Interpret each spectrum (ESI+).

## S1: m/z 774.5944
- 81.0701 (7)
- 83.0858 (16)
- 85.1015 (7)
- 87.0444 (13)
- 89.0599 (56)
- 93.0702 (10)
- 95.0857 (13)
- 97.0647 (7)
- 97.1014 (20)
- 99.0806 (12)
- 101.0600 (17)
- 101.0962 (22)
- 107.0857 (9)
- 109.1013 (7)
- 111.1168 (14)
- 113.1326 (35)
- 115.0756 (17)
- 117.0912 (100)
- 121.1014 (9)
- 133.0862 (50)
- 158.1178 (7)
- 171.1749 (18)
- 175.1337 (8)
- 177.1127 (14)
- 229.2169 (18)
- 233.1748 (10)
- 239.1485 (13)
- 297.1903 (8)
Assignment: Tentatively CCCCCCCCCCCCCCCOCCOCCOCCOCCOCCOCCOCCOCCOCCOCCOCCOCCO or a related isomer (C39H80O13, [M+NH4]+). Class: Organooxygen compounds. It comes off at 11.3 min.
Peak assignments: 81.0701 C6H9+; 83.0858 C6H11+; 85.1015 C6H13+; 87.0444 C4H7O2+; 89.0599 C4H9O2+; 93.0702 C7H9+; 95.0857 C7H11+; 97.0647 C6H9O+; 97.1014 C7H13+; 99.0806 C6H11O+; 101.0600 C5H9O2+; 101.0962 C6H13O+; 107.0857 C8H11+; 109.1013 C8H13+; 111.1168 C8H15+; 113.1326 C8H17+; 115.0756 C6H11O2+; 117.0912 C6H13O2+; 121.1014 C9H13+; 158.1178 C8H16NO2+; 171.1749 C11H23O+; 175.1337 C9H19O3+; 177.1127 C8H17O4+; 229.2169 C14H29O2+; 233.1748 C12H25O4+; 239.1485 C10H23O6+; 297.1903 C13H29O7+

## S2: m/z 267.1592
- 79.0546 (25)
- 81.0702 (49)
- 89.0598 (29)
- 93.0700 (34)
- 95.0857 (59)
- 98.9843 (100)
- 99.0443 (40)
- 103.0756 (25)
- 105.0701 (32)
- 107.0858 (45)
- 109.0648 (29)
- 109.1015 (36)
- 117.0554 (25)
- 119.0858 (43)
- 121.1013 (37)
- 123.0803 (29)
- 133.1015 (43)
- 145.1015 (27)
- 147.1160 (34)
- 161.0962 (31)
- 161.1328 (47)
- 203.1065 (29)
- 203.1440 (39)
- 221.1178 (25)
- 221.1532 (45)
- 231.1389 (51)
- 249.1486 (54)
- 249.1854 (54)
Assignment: Ion C15H23O4+, likely [M+H]+ of C15H22O4; structure open. It comes off at 13.6 min.
Peak assignments: 79.0546 C6H7+ (loss of C9H16O4); 81.0702 C6H9+ (loss of C9H14O4); 93.0700 C7H9+ (loss of C8H14O4); 95.0857 C7H11+ (loss of C8H12O4); 99.0443 C5H7O2+ (loss of C10H16O2); 103.0756 C5H11O2+ (loss of C10H12O2); 105.0701 C8H9+ (loss of C7H14O4); 107.0858 C8H11+ (loss of C7H12O4); 109.0648 C7H9O+ (loss of C8H14O3); 109.1015 C8H13+ (loss of C7H10O4); 117.0554 C5H9O3+ (loss of C10H14O); 119.0858 C9H11+ (loss of C6H12O4); 121.1013 C9H13+ (loss of C6H10O4); 123.0803 C8H11O+ (loss of C7H12O3); 145.1015 C11H13+ (loss of C4H10O4); 147.1160 C11H15+ (loss of C4H8O4); 161.0962 C11H13O+ (loss of C4H10O3); 161.1328 C12H17+ (loss of C3H6O4); 203.1065 C13H15O2+ (loss of C2H8O2); 203.1440 C14H19O+ (loss of CH2O2 + H2O); 221.1178 C13H17O3+ (loss of C2H6O); 221.1532 C14H21O2+ (loss of CH2O2); 231.1389 C15H19O2+ (loss of 2 H2O); 249.1486 C15H21O3+ (loss of H2O)
Ranked candidates for C15H22O4 [M+H]+: CC1=COC2OC3(C)CCC4C(C)CCC1C24OO3, p=7%; Deoxyartemisinin, CC1CCC2C(C)C(=O)OC3OC4(C)CCC1C32O4, p=5%; not listed, p=88%

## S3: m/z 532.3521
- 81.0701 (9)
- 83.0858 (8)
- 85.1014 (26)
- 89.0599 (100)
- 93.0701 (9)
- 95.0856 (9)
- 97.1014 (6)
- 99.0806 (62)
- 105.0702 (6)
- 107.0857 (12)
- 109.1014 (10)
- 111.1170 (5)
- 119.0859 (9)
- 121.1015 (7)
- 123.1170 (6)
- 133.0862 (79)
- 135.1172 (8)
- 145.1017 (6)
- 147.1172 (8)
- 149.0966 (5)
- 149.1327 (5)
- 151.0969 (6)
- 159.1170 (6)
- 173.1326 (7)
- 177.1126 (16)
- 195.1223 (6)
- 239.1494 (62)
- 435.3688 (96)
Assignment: Tentatively CCCCCCCCCCCCCCOCCOCCOCCOCCOCCOS(=O)(=O)O or a related isomer (C24H50O9S, [M+NH4]+). It comes off at 12.0 min.
Peak assignments: 81.0701 C6H9+; 83.0858 C6H11+; 85.1014 C6H13+; 89.0599 C4H9O2+; 93.0701 C7H9+; 95.0856 C7H11+; 97.1014 C7H13+; 99.0806 C6H11O+; 105.0702 C8H9+; 107.0857 C8H11+; 109.1014 C8H13+; 111.1170 C8H15+; 119.0859 C9H11+; 121.1015 C9H13+; 123.1170 C9H15+; 135.1172 C10H15+; 145.1017 C11H13+; 147.1172 C11H15+; 149.0966 C10H13O+; 149.1327 C11H17+; 151.0969 C6H15O4+; 159.1170 C12H15+; 173.1326 C13H17+; 177.1126 C8H17O4+; 195.1223 C8H19O5+; 239.1494 C10H23O6+; 435.3688 C24H51O6+ (loss of H3NO3S)
Ranked candidates for C24H50O9S [M+NH4]+: CCCCCCCCCCCCCCOCCOCCOCCOCCOCCOS(=O)(=O)O, p=53%; not listed, p=47%

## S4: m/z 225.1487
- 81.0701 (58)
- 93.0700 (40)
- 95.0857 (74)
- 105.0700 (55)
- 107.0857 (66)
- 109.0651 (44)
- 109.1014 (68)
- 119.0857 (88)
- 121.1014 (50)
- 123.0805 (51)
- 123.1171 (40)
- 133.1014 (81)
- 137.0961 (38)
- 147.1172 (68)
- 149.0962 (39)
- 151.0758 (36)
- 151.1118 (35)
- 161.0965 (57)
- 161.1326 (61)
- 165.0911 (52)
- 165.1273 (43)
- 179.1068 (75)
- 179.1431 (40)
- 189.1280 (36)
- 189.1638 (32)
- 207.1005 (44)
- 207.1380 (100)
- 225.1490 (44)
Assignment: Ion C13H21O3+, likely [M+H]+ of C13H20O3; structure open. It comes off at 13.8 min.
Peak assignments: 81.0701 C6H9+ (loss of C7H12O3); 93.0700 C7H9+ (loss of C6H12O3); 95.0857 C7H11+ (loss of C6H10O3); 105.0700 C8H9+ (loss of C5H12O3); 107.0857 C8H11+ (loss of C5H10O3); 109.0651 C7H9O+ (loss of C6H12O2); 109.1014 C8H13+ (loss of C5H8O3); 119.0857 C9H11+ (loss of C4H10O3); 121.1014 C9H13+ (loss of C4H8O3); 123.0805 C8H11O+ (loss of C5H10O2); 123.1171 C9H15+ (loss of C4H6O3); 137.0961 C9H13O+ (loss of C4H8O2); 147.1172 C11H15+ (loss of C2H6O3); 149.0962 C10H13O+ (loss of C3H8O2); 151.0758 C9H11O2+ (loss of C4H10O); 151.1118 C10H15O+ (loss of C3H6O2); 161.0965 C11H13O+ (loss of C2H8O2); 161.1326 C12H17+ (loss of CH2O2 + H2O); 165.0911 C10H13O2+ (loss of C3H8O); 165.1273 C11H17O+ (loss of C2H4O2); 179.1068 C11H15O2+ (loss of C2H6O); 179.1431 C12H19O+ (loss of CH2O2); 189.1280 C13H17O+ (loss of 2 H2O); 207.1380 C13H19O2+ (loss of H2O); 225.1490 C13H21O3+ precursor

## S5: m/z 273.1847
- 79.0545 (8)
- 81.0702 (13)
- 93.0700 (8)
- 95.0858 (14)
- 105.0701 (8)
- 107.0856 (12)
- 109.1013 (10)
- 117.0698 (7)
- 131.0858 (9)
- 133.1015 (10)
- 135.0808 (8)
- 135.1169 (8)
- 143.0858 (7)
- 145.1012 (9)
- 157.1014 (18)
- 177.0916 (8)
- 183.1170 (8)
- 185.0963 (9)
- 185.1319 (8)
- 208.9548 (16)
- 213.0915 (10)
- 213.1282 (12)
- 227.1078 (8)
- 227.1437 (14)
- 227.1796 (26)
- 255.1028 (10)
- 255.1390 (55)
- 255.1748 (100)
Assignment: Precursor loses H2O to 255.1748, CH2O2 to 227.1796, C2H6O to 227.1437. By mass alone: 157.1014 C12H13+, 145.1012 C11H13+, 143.0858 C11H11+, 135.1169 C10H15+, 135.0808 C9H11O+, 131.0858 C10H11+, 117.0698 C9H9+, 109.1013 C8H13+, 107.0856 C8H11+, 105.0701 C8H9+, 95.0858 C7H11+, 93.0700 C7H9+, 81.0702 C6H9+, 79.0545 C6H7+. It comes off at 13.5 min.

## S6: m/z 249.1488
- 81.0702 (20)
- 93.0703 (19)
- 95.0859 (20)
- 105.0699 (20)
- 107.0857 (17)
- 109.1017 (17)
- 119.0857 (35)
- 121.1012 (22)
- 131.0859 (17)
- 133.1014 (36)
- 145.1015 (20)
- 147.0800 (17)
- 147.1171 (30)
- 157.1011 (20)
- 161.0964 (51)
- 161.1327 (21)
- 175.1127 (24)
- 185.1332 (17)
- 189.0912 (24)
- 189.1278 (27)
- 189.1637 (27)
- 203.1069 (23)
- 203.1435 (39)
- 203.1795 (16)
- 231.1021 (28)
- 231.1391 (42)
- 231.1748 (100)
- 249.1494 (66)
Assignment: Ion C15H21O3+, likely [M+H]+ of C15H20O3; structure open. Class: Prenol lipids. It comes off at 14.3 min.
Peak assignments: 81.0702 C6H9+ (loss of C9H12O3); 93.0703 C7H9+ (loss of C8H12O3); 95.0859 C7H11+ (loss of C8H10O3); 105.0699 C8H9+ (loss of C7H12O3); 107.0857 C8H11+ (loss of C7H10O3); 109.1017 C8H13+ (loss of C7H8O3); 119.0857 C9H11+ (loss of C6H10O3); 121.1012 C9H13+ (loss of C6H8O3); 131.0859 C10H11+ (loss of C5H10O3); 145.1015 C11H13+ (loss of C4H8O3); 147.0800 C10H11O+ (loss of C5H10O2); 147.1171 C11H15+ (loss of C4H6O3); 157.1011 C12H13+ (loss of C3H8O3); 161.0964 C11H13O+ (loss of C4H8O2); 161.1327 C12H17+ (loss of C3H4O3); 175.1127 C12H15O+ (loss of C3H6O2); 185.1332 C14H17+ (loss of CH2O2 + H2O); 189.0912 C12H13O2+ (loss of C3H8O); 189.1278 C13H17O+ (loss of C2H4O2); 203.1069 C13H15O2+ (loss of C2H6O); 203.1435 C14H19O+ (loss of CH2O2); 231.1391 C15H19O2+ (loss of H2O); 249.1494 C15H21O3+ precursor

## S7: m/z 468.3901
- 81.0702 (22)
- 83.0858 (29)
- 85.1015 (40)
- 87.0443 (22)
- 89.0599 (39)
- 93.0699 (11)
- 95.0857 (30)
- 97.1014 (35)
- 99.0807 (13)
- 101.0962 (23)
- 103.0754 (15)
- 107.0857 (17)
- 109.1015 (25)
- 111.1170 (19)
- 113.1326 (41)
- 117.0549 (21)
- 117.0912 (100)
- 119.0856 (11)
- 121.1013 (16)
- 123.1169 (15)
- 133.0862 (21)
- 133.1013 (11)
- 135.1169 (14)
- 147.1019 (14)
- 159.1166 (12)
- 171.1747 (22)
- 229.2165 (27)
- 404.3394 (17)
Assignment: Ion C24H54NO7+, likely [M+NH4]+ of C24H50O7; structure open. Class: Organooxygen compounds. It comes off at 11.3 min.
Peak assignments: 81.0702 C6H9+; 83.0858 C6H11+; 85.1015 C6H13+; 87.0443 C4H7O2+; 93.0699 C7H9+; 95.0857 C7H11+; 97.1014 C7H13+; 99.0807 C6H11O+; 101.0962 C6H13O+; 103.0754 C5H11O2+; 107.0857 C8H11+; 109.1015 C8H13+; 111.1170 C8H15+; 113.1326 C8H17+; 117.0549 C5H9O3+; 117.0912 C6H13O2+; 119.0856 C9H11+; 121.1013 C9H13+; 123.1169 C9H15+; 135.1169 C10H15+; 147.1019 C7H15O3+; 159.1166 C12H15+; 171.1747 C11H23O+; 229.2165 C14H29O2+
Ranked candidates for C24H50O7 [M+NH4]+: CCCCCCCCOCC(C)OCC(C)OCC(C)OCC(C)OCCOCCO (in silico), p=12%; Hexaethylene glycol monododecyl ether, CCCCCCCCCCCCOCCOCCOCCOCCOCCOCCO, p=4%; not listed, p=84%

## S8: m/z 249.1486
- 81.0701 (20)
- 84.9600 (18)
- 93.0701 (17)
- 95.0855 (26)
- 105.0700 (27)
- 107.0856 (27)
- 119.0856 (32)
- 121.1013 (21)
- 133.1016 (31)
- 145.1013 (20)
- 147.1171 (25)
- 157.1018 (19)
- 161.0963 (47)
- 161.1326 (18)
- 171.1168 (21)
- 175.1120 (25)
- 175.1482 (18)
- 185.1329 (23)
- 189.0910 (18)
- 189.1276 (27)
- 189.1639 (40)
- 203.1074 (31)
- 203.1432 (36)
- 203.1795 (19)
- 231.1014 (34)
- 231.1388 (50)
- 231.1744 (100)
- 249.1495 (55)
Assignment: Ion C15H21O3+, likely [M+H]+ of C15H20O3; structure open. Class: Prenol lipids. It comes off at 13.3 min.
Peak assignments: 81.0701 C6H9+ (loss of C9H12O3); 93.0701 C7H9+ (loss of C8H12O3); 95.0855 C7H11+ (loss of C8H10O3); 105.0700 C8H9+ (loss of C7H12O3); 107.0856 C8H11+ (loss of C7H10O3); 119.0856 C9H11+ (loss of C6H10O3); 121.1013 C9H13+ (loss of C6H8O3); 145.1013 C11H13+ (loss of C4H8O3); 147.1171 C11H15+ (loss of C4H6O3); 157.1018 C12H13+ (loss of C3H8O3); 161.0963 C11H13O+ (loss of C4H8O2); 161.1326 C12H17+ (loss of C3H4O3); 171.1168 C13H15+ (loss of C2H6O3); 175.1120 C12H15O+ (loss of C3H6O2); 175.1482 C13H19+ (loss of C2H2O3); 185.1329 C14H17+ (loss of CH2O2 + H2O); 189.0910 C12H13O2+ (loss of C3H8O); 189.1276 C13H17O+ (loss of C2H4O2); 203.1074 C13H15O2+ (loss of C2H6O); 203.1432 C14H19O+ (loss of CH2O2); 231.1388 C15H19O2+ (loss of H2O); 249.1495 C15H21O3+ precursor

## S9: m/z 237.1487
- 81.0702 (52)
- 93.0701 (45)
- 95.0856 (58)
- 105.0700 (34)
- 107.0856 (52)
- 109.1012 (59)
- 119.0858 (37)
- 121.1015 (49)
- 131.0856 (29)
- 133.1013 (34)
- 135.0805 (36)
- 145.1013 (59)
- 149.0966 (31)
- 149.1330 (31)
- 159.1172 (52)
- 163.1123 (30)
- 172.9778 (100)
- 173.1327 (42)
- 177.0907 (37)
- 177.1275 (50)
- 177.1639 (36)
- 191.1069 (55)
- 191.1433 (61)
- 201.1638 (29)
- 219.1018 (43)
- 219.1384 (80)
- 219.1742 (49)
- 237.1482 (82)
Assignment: Ion C14H21O3+, likely [M+H]+ of C14H20O3; structure open. It comes off at 13.5 min.
Peak assignments: 81.0702 C6H9+ (loss of C8H12O3); 93.0701 C7H9+ (loss of C7H12O3); 95.0856 C7H11+ (loss of C7H10O3); 105.0700 C8H9+ (loss of C6H12O3); 107.0856 C8H11+ (loss of C6H10O3); 109.1012 C8H13+ (loss of C6H8O3); 119.0858 C9H11+ (loss of C5H10O3); 121.1015 C9H13+ (loss of C5H8O3); 131.0856 C10H11+ (loss of C4H10O3); 135.0805 C9H11O+ (loss of C5H10O2); 145.1013 C11H13+ (loss of C3H8O3); 149.0966 C10H13O+ (loss of C4H8O2); 149.1330 C11H17+ (loss of C3H4O3); 159.1172 C12H15+ (loss of C2H6O3); 163.1123 C11H15O+ (loss of C3H6O2); 173.1327 C13H17+ (loss of CH2O2 + H2O); 177.0907 C11H13O2+ (loss of C3H8O); 177.1275 C12H17O+ (loss of C2H4O2); 191.1069 C12H15O2+ (loss of C2H6O); 191.1433 C13H19O+ (loss of CH2O2); 219.1384 C14H19O2+ (loss of H2O); 237.1482 C14H21O3+ precursor

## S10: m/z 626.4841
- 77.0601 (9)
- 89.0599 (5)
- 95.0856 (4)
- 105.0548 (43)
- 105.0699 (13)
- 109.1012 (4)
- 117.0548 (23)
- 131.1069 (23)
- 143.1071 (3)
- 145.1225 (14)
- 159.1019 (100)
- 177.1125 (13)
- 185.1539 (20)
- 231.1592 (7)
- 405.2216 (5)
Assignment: Ion formula probably C32H68NO10+. This spectrum alone may not be enough to confirm it. It comes off at 11.1 min.
Peak assignments: 77.0601 C3H9O2+; 89.0599 C4H9O2+; 105.0548 C4H9O3+; 105.0699 C8H9+; 117.0548 C5H9O3+; 131.1069 C7H15O2+; 145.1225 C8H17O2+; 159.1019 C8H15O3+; 177.1125 C8H17O4+; 185.1539 C11H21O2+; 231.1592 C12H23O4+
Ranked candidates: C=COCCOCCOCCOCCOCCOCCOCCOCCOCCOCCCCCCCCCCCC as [M+NH4]+, p=10%; CCCCCCCCCCCCOCCOCCOCCOCCOCCOCCOCCOCCOCCOCCN as [M+H]+, p=4%; not listed, p=86%

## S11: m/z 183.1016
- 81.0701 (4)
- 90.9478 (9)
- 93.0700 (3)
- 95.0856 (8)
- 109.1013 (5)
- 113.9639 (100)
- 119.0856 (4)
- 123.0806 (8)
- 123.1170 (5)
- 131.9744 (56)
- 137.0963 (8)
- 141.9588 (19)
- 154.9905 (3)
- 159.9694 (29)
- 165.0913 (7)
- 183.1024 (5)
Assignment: Ion formula probably C10H15O3+. Some main peaks are unassigned, so the spectrum may be mixed. It comes off at 14.3 min.

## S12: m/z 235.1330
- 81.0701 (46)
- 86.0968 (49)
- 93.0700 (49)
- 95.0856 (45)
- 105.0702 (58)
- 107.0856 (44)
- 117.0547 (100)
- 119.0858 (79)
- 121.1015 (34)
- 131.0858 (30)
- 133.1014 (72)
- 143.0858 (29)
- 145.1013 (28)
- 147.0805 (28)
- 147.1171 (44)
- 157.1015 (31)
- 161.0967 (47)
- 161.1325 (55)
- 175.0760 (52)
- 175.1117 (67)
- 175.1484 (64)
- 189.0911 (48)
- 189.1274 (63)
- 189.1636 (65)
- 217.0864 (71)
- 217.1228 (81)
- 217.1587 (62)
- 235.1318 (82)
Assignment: Precursor loses H2O to 217.1228, CH2O2 to 189.1274, C2H4O2 to 175.1117, C2H2O3 to 161.1325. By mass alone: 161.1325 C12H17+, 157.1015 C12H13+, 147.1171 C11H15+, 145.1013 C11H13+, 143.0858 C11H11+, 131.0858 C10H11+, 121.1015 C9H13+, 119.0858 C9H11+, 117.0547 C5H9O3+, 107.0856 C8H11+, 105.0702 C8H9+, 95.0856 C7H11+, 93.0700 C7H9+, 86.0968 C5H12N+, 81.0701 C6H9+. Often a marker: 86.0968 (leucine or isoleucine immonium); isomers are possible. It comes off at 14.2 min.

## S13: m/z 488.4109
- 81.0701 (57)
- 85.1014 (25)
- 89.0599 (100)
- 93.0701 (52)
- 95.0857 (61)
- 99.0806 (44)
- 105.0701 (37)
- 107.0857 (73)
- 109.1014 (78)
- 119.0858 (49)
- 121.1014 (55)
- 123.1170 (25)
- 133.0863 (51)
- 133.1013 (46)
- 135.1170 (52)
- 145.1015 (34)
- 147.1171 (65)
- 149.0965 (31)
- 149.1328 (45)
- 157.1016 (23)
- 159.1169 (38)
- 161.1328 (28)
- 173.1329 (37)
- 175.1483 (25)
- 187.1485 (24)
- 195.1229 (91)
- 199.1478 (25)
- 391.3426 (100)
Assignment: Ion C31H54NO3+, likely [M+NH4]+ of C31H50O3; structure open. It comes off at 11.8 min.
Peak assignments: 81.0701 C6H9+; 85.1014 C6H13+; 93.0701 C7H9+; 95.0857 C7H11+; 99.0806 C6H11O+; 105.0701 C8H9+; 107.0857 C8H11+; 109.1014 C8H13+; 119.0858 C9H11+; 121.1014 C9H13+; 123.1170 C9H15+; 135.1170 C10H15+; 145.1015 C11H13+; 147.1171 C11H15+; 149.0965 C10H13O+; 149.1328 C11H17+; 157.1016 C12H13+; 159.1169 C12H15+; 161.1328 C12H17+; 173.1329 C13H17+; 175.1483 C13H19+; 187.1485 C14H19+; 199.1478 C15H19+

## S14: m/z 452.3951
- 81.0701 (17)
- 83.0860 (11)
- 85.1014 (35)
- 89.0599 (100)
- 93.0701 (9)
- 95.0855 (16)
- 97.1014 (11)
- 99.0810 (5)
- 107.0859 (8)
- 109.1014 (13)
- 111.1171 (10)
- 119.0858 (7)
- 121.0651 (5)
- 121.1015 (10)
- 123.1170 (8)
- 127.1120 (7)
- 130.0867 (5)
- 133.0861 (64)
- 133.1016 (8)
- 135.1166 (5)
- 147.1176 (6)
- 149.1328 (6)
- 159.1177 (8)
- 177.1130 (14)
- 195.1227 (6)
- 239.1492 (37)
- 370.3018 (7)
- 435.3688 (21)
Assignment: Ion formula probably C24H54NO6+. This spectrum alone may not be enough to confirm it. It comes off at 12.1 min.
Peak assignments: 81.0701 C6H9+; 83.0860 C6H11+; 85.1014 C6H13+; 93.0701 C7H9+; 95.0855 C7H11+; 97.1014 C7H13+; 99.0810 C6H11O+; 107.0859 C8H11+; 109.1014 C8H13+; 111.1171 C8H15+; 119.0858 C9H11+; 121.0651 C8H9O+; 121.1015 C9H13+; 123.1170 C9H15+; 127.1120 C8H15O+; 135.1166 C10H15+; 147.1176 C11H15+; 149.1328 C11H17+; 159.1177 C12H15+; 195.1227 C8H19O5+; 239.1492 C10H23O6+; 435.3688 C24H51O6+ (loss of NH3)

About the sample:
Source given for the study: environmental samples
Mass spectrometer: Q Exactive
Preparation in this study: Water and aerosol filter extracts cleaned up by PPL solid-phase extraction, analysed by non-targeted LC-MS/MS on a Q Exactive.
Material: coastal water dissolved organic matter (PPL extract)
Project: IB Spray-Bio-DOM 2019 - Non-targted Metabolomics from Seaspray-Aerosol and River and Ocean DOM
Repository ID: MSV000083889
